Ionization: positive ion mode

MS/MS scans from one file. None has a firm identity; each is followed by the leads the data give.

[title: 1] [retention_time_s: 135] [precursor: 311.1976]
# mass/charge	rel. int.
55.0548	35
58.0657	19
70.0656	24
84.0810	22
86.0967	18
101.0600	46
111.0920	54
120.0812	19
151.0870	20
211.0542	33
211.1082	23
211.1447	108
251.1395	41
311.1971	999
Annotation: Ion formula probably C16H27N2O4+. This ion alone may not settle the call.
Peak assignments: m/z 55.0548 C4H7+ | m/z 58.0657 C3H8N+ | m/z 70.0656 C4H8N+ | m/z 84.0810 C5H10N+ | m/z 86.0967 C5H12N+ | m/z 101.0600 C5H9O2+ | m/z 111.0920 C6H11N2+ | m/z 120.0812 C8H10N+ (C8H17NO4 lost) | m/z 151.0870 C8H11N2O+ (C8H16O3 lost) | m/z 211.1082 C10H15N2O3+ (C6H12O lost) | m/z 211.1447 C11H19N2O2+ (C5H8O2 lost) | m/z 251.1395 C13H19N2O3+ (C3H8O lost) | m/z 311.1971 C16H27N2O4+ precursor

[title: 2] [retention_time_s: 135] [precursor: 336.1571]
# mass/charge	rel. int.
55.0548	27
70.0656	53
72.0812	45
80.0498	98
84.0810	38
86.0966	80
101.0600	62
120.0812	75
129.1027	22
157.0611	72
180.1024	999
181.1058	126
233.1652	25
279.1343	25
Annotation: By mass alone: 157.0611 C6H9N2O3+, 120.0812 C8H10N+, 101.0600 C5H9O2+, 86.0966 C5H12N+, 80.0498 C5H6N+, 70.0656 C4H8N+. Formula candidates: C16H22N3O5+, score 0.27. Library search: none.

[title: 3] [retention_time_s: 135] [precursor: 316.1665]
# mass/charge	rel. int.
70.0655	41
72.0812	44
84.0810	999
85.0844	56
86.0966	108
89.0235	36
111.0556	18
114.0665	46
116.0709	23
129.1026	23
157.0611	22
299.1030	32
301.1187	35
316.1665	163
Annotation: Ion formula probably C17H22N3O3+. This ion alone may not settle the call.
Peak assignments: m/z 70.0655 C4H8N+ | m/z 72.0812 C4H10N+ | m/z 84.0810 C5H10N+ | m/z 86.0966 C5H12N+ | m/z 114.0665 C4H8N3O+ | m/z 316.1665 C17H22N3O3+ precursor

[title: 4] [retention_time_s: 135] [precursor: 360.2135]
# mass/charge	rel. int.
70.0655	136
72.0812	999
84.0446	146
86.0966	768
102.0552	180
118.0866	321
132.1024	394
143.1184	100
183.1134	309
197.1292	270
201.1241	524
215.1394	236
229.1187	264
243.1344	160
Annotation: [M+H]+ of C16H29N3O6; a weak lead is Glu-Val-Ile, CCC(C)C(NC(=O)C(NC(=O)C(N)CCC(=O)O)C(C)C)C(=O)O or something close to it.
Ranked candidates for C16H29N3O6 [M+H]+: Glu-Val-Ile, CCC(C)C(NC(=O)C(NC(=O)C(N)CCC(=O)O)C(C)C)C(=O)O: 0.25 | Glu-Val-Leu, CC(C)CC(NC(=O)C(NC(=O)C(N)CCC(=O)O)C(C)C)C(=O)O: 0.13 | other: 0.62
Peak assignments: m/z 70.0655 C4H8N+ | m/z 72.0812 C4H10N+ | m/z 84.0446 C4H6NO+ | m/z 86.0966 C5H12N+ | m/z 102.0552 C4H8NO2+ | m/z 118.0866 C5H12NO2+ | m/z 132.1024 C6H14NO2+ | m/z 143.1184 C7H15N2O+ | m/z 183.1134 C9H15N2O2+ (C7H15NO4 lost) | m/z 197.1292 C10H17N2O2+ (C6H13NO4 lost) | m/z 201.1241 C9H17N2O3+ (C7H13NO3 lost) | m/z 215.1394 C10H19N2O3+ (C6H11NO3 lost) | m/z 229.1187 C10H17N2O4+ (C6H13NO2 lost) | m/z 243.1344 C11H19N2O4+ (C5H11NO2 lost)

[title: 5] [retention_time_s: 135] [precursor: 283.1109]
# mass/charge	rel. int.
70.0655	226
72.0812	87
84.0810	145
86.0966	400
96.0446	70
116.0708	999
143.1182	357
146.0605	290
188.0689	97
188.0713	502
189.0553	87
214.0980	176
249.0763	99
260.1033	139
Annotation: By mass alone: 143.1182 C7H15N2O+, 116.0708 C5H10NO2+, 96.0446 C5H6NO+, 86.0966 C5H12N+, 84.0810 C5H10N+, 72.0812 C4H10N+, 70.0655 C4H8N+. Commonly read as 86.0966 (leucine or isoleucine immonium), 70.0655 (proline immonium), though other structures fit. Formula candidates: C13H19N2O3S+, score 0.11. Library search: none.

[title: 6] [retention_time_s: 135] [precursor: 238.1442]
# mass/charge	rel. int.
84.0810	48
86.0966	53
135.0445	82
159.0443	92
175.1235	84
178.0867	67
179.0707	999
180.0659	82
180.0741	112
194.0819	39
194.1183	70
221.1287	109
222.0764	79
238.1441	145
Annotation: Likely formula C13H20NO3 ([M]+, ion C13H20NO3+).
Peak assignments: m/z 84.0810 C5H10N+ (C8H10O3 lost) | m/z 86.0966 C5H12N+ (C8H8O3 lost) | m/z 135.0445 C8H7O2+ (C5H13NO lost) | m/z 178.0867 C10H12NO2+ (C3H8O lost) | m/z 179.0707 C10H11O3+ (C3H9N lost) | m/z 180.0659 C9H10NO3+ (C4H10 lost) | m/z 194.1183 C11H16NO2+ (C2H4O lost) | m/z 238.1441 C13H20NO3+ precursor

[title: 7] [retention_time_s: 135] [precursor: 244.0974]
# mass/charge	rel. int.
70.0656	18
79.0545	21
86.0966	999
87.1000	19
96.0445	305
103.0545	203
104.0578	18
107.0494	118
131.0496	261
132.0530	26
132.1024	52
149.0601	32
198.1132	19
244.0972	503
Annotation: Ion formula probably C14H14NO3+.

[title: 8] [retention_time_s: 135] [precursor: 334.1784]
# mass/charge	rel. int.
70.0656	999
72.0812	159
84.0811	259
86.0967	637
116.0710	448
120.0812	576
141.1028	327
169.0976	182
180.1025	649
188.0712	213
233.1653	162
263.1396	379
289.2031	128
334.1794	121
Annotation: [M+H]+ of C17H23N3O4; a weak lead is Ala-Phe-Pro, CC(N)C(=O)NC(Cc1ccccc1)C(=O)N1CCCC1C(=O)O or something close to it.
Ranked candidates for C17H23N3O4 [M+H]+: Ala-Phe-Pro, CC(N)C(=O)NC(Cc1ccccc1)C(=O)N1CCCC1C(=O)O: 0.20 | Ala-Pro-Phe, CC(N)C(=O)N1CCCC1C(=O)NC(Cc1ccccc1)C(=O)O: 0.05 | other: 0.75
Peak assignments: m/z 70.0656 C4H8N+ | m/z 72.0812 C4H10N+ | m/z 84.0811 C5H10N+ | m/z 86.0967 C5H12N+ | m/z 116.0710 C5H10NO2+ | m/z 120.0812 C8H10N+ | m/z 141.1028 C7H13N2O+ (C10H11NO3 lost) | m/z 169.0976 C8H13N2O2+ (C9H11NO2 lost) | m/z 180.1025 C10H14NO2+ (C7H10N2O2 lost) | m/z 188.0712 C11H10NO2+ (C6H14N2O2 lost) | m/z 233.1653 C14H21N2O+ (C3H3NO3 lost) | m/z 263.1396 C14H19N2O3+ (C3H5NO lost) | m/z 334.1794 C17H24N3O4+ precursor

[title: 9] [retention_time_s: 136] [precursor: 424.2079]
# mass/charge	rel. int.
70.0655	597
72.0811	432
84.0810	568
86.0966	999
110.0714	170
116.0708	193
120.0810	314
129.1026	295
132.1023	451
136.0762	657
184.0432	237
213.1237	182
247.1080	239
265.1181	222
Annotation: By mass alone: 136.0762 C8H10NO+, 132.1023 C6H14NO2+, 129.1026 C6H13N2O+, 120.0810 C8H10N+, 116.0708 C5H10NO2+, 110.0714 C5H8N3+, 86.0966 C5H12N+, 84.0810 C5H10N+, 72.0811 C4H10N+, 70.0655 C4H8N+. Commonly read as 136.0762 (tyrosine immonium), 120.0810 (phenylalanine immonium), 110.0714 (histidine immonium), though other structures fit. Formula candidates: C20H30N3O7+, score 0.09. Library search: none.

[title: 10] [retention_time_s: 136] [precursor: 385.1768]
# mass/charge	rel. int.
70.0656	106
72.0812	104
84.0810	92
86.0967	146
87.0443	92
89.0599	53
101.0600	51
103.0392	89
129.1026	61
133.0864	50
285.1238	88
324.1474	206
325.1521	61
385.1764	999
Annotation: Formula candidates: C21H25N2O5+, score 0.82. If right, neutral C21H24N2O5, [M+H]+. Under C21H25N2O5+: peaks explained: 285.1238 C16H17N2O3+, 129.1026 C6H13N2O+, 103.0392 C4H7O3+, 101.0600 C5H9O2+, 87.0443 C4H7O2+, 86.0967 C5H12N+, 84.0810 C5H10N+, 72.0812 C4H10N+, 70.0656 C4H8N+. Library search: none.

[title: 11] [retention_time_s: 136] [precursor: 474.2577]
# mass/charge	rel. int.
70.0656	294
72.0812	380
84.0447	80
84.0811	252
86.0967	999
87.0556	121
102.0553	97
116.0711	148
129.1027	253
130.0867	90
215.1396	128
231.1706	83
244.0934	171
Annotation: By mass alone: 130.0867 C6H12NO2+, 129.1027 C6H13N2O+, 116.0711 C5H10NO2+, 102.0553 C4H8NO2+, 87.0556 C3H7N2O+, 86.0967 C5H12N+, 84.0811 C5H10N+, 84.0447 C4H6NO+, 72.0812 C4H10N+, 70.0656 C4H8N+. Commonly read as 86.0967 (leucine or isoleucine immonium), 84.0811 (lysine or pipecolate immonium), 70.0656 (proline immonium), though other structures fit. No confident formula. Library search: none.

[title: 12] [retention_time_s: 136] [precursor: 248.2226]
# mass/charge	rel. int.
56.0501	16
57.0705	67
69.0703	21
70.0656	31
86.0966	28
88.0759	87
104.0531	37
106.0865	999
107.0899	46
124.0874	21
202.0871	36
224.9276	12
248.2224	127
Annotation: Likely formula C13H29NO3 ([M+H]+, ion C13H30NO3+). Likely class: Organonitrogen compounds.
Peak assignments: m/z 57.0705 C4H9+ (C9H21NO3 lost) | m/z 88.0759 C4H10NO+ (C9H20O2 lost) | m/z 106.0865 C4H12NO2+ (C9H18O lost) | m/z 248.2224 C13H30NO3+ precursor

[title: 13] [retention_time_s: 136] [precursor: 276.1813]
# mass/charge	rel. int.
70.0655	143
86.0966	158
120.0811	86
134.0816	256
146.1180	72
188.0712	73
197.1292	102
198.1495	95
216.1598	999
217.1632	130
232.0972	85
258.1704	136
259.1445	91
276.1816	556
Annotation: Likely formula C13H25NO5 ([M+H]+, ion C13H26NO5+).
Peak assignments: m/z 70.0655 C4H8N+ | m/z 86.0966 C5H12N+ (C8H14O5 lost) | m/z 120.0811 C8H10N+ (C5H16O5 lost) | m/z 134.0816 C5H12NO3+ (C8H14O2 lost) | m/z 146.1180 C7H16NO2+ (C6H10O3 lost) | m/z 198.1495 C11H20NO2+ (C2H6O3 lost) | m/z 216.1598 C11H22NO3+ (C2H4O2 lost) | m/z 258.1704 C13H24NO4+ (H2O lost) | m/z 276.1816 C13H26NO5+ precursor

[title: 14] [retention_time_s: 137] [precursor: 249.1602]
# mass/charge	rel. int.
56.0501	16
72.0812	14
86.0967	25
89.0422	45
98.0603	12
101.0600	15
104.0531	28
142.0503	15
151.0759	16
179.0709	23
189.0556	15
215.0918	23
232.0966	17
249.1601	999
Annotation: Ion formula probably C14H21N2O2+. The call may need more than this one scan.
Peak assignments: m/z 56.0501 C3H6N+ (C11H15NO2 lost) | m/z 72.0812 C4H10N+ (C10H11NO2 lost) | m/z 86.0967 C5H12N+ (C9H9NO2 lost) | m/z 98.0603 C5H8NO+ (C9H13NO lost) | m/z 101.0600 C5H9O2+ (C9H12N2 lost) | m/z 151.0759 C9H11O2+ (C5H10N2 lost) | m/z 249.1601 C14H21N2O2+ precursor

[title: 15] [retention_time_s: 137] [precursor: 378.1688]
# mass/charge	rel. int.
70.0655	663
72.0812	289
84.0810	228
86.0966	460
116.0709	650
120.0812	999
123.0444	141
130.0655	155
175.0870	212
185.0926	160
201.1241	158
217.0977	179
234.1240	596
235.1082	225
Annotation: By mass alone: 130.0655 C9H8N+, 123.0444 C7H7O2+, 120.0812 C8H10N+, 116.0709 C5H10NO2+, 86.0966 C5H12N+, 84.0810 C5H10N+, 72.0812 C4H10N+, 70.0655 C4H8N+. Commonly read as 130.0655 (indole methylene), 120.0812 (phenylalanine immonium), 86.0966 (leucine or isoleucine immonium), though other structures fit. No confident formula. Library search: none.

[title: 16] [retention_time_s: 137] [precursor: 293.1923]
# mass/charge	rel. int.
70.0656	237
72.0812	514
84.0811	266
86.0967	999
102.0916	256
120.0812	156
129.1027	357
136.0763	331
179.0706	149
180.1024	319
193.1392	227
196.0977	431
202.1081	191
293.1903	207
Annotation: By mass alone: 86.0967 C5H12N+, 84.0811 C5H10N+, 72.0812 C4H10N+, 70.0656 C4H8N+. Commonly read as 86.0967 (leucine or isoleucine immonium), 84.0811 (lysine or pipecolate immonium), 70.0656 (proline immonium), though other structures fit. No confident formula. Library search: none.

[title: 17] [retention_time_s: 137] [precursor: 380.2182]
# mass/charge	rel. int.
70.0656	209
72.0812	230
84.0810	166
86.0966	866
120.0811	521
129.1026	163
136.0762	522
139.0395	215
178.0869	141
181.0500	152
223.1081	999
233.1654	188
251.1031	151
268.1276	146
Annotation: [M+H]+ of C19H29N3O5; a weak lead is Leu-Thr-Phe, CC(C)CC(N)C(=O)NC(C(=O)NC(Cc1ccccc1)C(=O)O)C(C)O or something close to it.
Peak assignments: m/z 70.0656 C4H8N+ | m/z 72.0812 C4H10N+ | m/z 84.0810 C5H10N+ | m/z 86.0966 C5H12N+ | m/z 120.0811 C8H10N+ | m/z 129.1026 C6H13N2O+ | m/z 136.0762 C8H10NO+ | m/z 139.0395 C7H7O3+ | m/z 178.0869 C10H12NO2+ | m/z 181.0500 C9H9O4+ (C10H21N3O lost) | m/z 223.1081 C11H15N2O3+ (C8H15NO2 lost) | m/z 233.1654 C14H21N2O+ (C5H9NO4 lost) | m/z 251.1031 C12H15N2O4+ (C7H15NO lost)

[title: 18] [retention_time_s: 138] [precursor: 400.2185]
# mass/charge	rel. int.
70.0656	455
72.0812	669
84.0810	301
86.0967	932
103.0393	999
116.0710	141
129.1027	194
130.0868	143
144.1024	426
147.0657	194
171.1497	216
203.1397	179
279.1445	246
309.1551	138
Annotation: Ion formula probably C16H34NO10+.
Peak assignments: m/z 103.0393 C4H7O3+ | m/z 147.0657 C6H11O4+ | m/z 279.1445 C12H23O7+ (C4H11NO3 lost) | m/z 309.1551 C13H25O8+ (C3H9NO2 lost)

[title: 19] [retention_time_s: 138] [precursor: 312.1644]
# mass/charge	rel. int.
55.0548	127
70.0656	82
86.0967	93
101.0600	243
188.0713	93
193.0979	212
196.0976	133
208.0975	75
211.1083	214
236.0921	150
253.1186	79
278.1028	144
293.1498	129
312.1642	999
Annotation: By mass alone: 101.0600 C5H9O2+, 86.0967 C5H12N+, 70.0656 C4H8N+, 55.0548 C4H7+. Commonly read as 86.0967 (leucine or isoleucine immonium), 70.0656 (proline immonium), though other structures fit. No confident formula. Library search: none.

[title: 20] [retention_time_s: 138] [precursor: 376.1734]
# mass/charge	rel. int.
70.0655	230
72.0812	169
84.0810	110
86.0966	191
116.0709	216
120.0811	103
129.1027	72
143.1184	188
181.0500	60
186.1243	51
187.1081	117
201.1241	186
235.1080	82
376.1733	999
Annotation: By mass alone: 143.1184 C7H15N2O+, 129.1027 C6H13N2O+, 120.0811 C8H10N+, 116.0709 C5H10NO2+, 86.0966 C5H12N+, 84.0810 C5H10N+, 72.0812 C4H10N+, 70.0655 C4H8N+. Commonly read as 120.0811 (phenylalanine immonium), 86.0966 (leucine or isoleucine immonium), 84.0810 (lysine or pipecolate immonium), though other structures fit. Formula candidates: C16H22N7O4+, score 0.12. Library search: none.

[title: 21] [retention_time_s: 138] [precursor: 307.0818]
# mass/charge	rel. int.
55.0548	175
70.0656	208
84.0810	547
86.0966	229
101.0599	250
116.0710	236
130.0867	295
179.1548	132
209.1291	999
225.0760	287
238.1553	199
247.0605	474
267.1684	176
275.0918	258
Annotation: Precursor loses C2H4O2 to 247.0605. By mass alone: 130.0867 C6H12NO2+, 116.0710 C5H10NO2+, 101.0599 C5H9O2+, 86.0966 C5H12N+, 84.0810 C5H10N+, 70.0656 C4H8N+, 55.0548 C4H7+. Commonly read as 86.0966 (leucine or isoleucine immonium), 84.0810 (lysine or pipecolate immonium), 70.0656 (proline immonium), though other structures fit. No confident formula. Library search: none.

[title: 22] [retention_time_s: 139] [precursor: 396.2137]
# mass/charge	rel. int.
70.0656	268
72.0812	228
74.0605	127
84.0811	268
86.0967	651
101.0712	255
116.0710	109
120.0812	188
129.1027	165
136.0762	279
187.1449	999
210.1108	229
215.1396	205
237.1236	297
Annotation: Likely formula C19H29N3O6 ([M+H]+, ion C19H30N3O6+).
Ranked candidates for C19H29N3O6 [M+H]+: Thr-Leu-Tyr, CC(C)CC(NC(=O)C(N)C(C)O)C(=O)NC(Cc1ccc(O)cc1)C(=O)O: 0.27 | Thr-Ile-Tyr, CCC(C)C(NC(=O)C(N)C(C)O)C(=O)NC(Cc1ccc(O)cc1)C(=O)O: 0.11 | other: 0.62
Peak assignments: m/z 70.0656 C4H8N+ | m/z 72.0812 C4H10N+ | m/z 74.0605 C3H8NO+ | m/z 84.0811 C5H10N+ | m/z 86.0967 C5H12N+ | m/z 101.0712 C4H9N2O+ | m/z 116.0710 C5H10NO2+ | m/z 120.0812 C8H10N+ | m/z 129.1027 C6H13N2O+ | m/z 136.0762 C8H10NO+ | m/z 187.1449 C9H19N2O2+ | m/z 215.1396 C10H19N2O3+ (C9H11NO3 lost) | m/z 237.1236 C12H17N2O3+ (C7H13NO3 lost)

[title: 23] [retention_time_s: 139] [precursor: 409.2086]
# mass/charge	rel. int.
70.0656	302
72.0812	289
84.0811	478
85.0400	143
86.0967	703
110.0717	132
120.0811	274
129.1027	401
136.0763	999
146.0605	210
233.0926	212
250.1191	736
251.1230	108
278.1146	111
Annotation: Likely formula C19H28N4O6 ([M+H]+, ion C19H29N4O6+).
Ranked candidates for C19H28N4O6 [M+H]+: Asn-Tyr-Ile, CCC(C)C(NC(=O)C(Cc1ccc(O)cc1)NC(=O)C(N)CC(N)=O)C(=O)O: 0.10 | Asn-Tyr-Leu, CC(C)CC(NC(=O)C(Cc1ccc(O)cc1)NC(=O)C(N)CC(N)=O)C(=O)O: 0.07 | other: 0.83
Peak assignments: m/z 70.0656 C4H8N+ | m/z 72.0812 C4H10N+ | m/z 84.0811 C5H10N+ | m/z 85.0400 C3H5N2O+ | m/z 86.0967 C5H12N+ | m/z 110.0717 C5H8N3+ | m/z 120.0811 C8H10N+ | m/z 129.1027 C6H13N2O+ | m/z 136.0763 C8H10NO+ | m/z 146.0605 C9H8NO+ | m/z 233.0926 C12H13N2O3+ (C7H16N2O3 lost) | m/z 250.1191 C12H16N3O3+ (C7H13NO3 lost) | m/z 278.1146 C13H16N3O4+ (C6H13NO2 lost)

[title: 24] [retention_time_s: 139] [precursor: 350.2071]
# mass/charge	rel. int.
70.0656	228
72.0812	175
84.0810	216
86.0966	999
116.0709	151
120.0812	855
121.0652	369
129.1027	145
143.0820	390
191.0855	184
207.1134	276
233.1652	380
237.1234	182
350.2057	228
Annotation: By mass alone: 143.0820 C6H11N2O2+, 129.1027 C6H13N2O+, 121.0652 C8H9O+, 120.0812 C8H10N+, 116.0709 C5H10NO2+, 86.0966 C5H12N+, 84.0810 C5H10N+, 72.0812 C4H10N+, 70.0656 C4H8N+. Commonly read as 120.0812 (phenylalanine immonium), 86.0966 (leucine or isoleucine immonium), 84.0810 (lysine or pipecolate immonium), though other structures fit. Formula candidates: C18H28N3O4+, score 0.10. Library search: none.

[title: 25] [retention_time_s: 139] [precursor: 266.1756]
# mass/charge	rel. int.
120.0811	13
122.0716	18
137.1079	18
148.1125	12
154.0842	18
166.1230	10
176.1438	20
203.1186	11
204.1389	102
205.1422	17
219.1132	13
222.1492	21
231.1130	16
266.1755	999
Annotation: Ion formula probably C15H24NO3+. This ion alone may not settle the call.
Peak assignments: m/z 120.0811 C8H10N+ (C7H14O3 lost) | m/z 148.1125 C10H14N+ (C5H10O3 lost) | m/z 166.1230 C10H16NO+ (C5H8O2 lost) | m/z 176.1438 C12H18N+ (C3H6O3 lost) | m/z 204.1389 C13H18NO+ (C2H6O2 lost) | m/z 222.1492 C13H20NO2+ (C2H4O lost) | m/z 266.1755 C15H24NO3+ precursor

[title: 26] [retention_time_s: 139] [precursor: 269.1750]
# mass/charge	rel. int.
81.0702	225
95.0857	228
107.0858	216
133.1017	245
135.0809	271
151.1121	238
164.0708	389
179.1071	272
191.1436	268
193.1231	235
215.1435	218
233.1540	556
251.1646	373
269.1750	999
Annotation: Precursor loses H2O to 251.1646, 2 H2O to 233.1540, 3 H2O to 215.1435. By mass alone: 151.1121 C10H15O+, 135.0809 C9H11O+, 133.1017 C10H13+, 107.0858 C8H11+, 95.0857 C7H11+, 81.0702 C6H9+. No confident formula. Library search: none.

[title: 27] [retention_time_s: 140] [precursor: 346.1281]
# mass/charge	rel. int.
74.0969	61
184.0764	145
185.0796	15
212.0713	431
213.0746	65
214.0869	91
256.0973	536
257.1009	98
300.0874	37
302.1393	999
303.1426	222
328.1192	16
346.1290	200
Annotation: Ion formula probably C18H20NO6+.
Peak assignments: m/z 74.0969 C4H12N+ | m/z 184.0764 C12H10NO+ (C6H10O5 lost) | m/z 212.0713 C13H10NO2+ (C5H10O4 lost) | m/z 214.0869 C13H12NO2+ (C5H8O4 lost) | m/z 256.0973 C15H14NO3+ (C3H6O3 lost) | m/z 302.1393 C17H20NO4+ (CO2 lost) | m/z 346.1290 C18H20NO6+ precursor

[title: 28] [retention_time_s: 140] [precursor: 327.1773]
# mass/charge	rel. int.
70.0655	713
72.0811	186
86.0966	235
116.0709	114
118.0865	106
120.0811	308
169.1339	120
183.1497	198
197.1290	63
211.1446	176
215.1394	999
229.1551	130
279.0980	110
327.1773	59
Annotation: By mass alone: 120.0811 C8H10N+, 118.0865 C5H12NO2+, 116.0709 C5H10NO2+, 86.0966 C5H12N+, 72.0811 C4H10N+, 70.0655 C4H8N+. Commonly read as 120.0811 (phenylalanine immonium), 86.0966 (leucine or isoleucine immonium), 70.0655 (proline immonium), though other structures fit. Formula candidates: C12H27N2O8+, score 0.11. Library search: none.

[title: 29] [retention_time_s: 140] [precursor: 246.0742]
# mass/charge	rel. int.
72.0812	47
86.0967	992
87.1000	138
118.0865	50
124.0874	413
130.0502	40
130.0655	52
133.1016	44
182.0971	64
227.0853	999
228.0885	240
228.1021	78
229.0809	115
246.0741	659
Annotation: Ion formula C11H13NNaO4+; adduct and structure open. This ion alone may not settle the call.
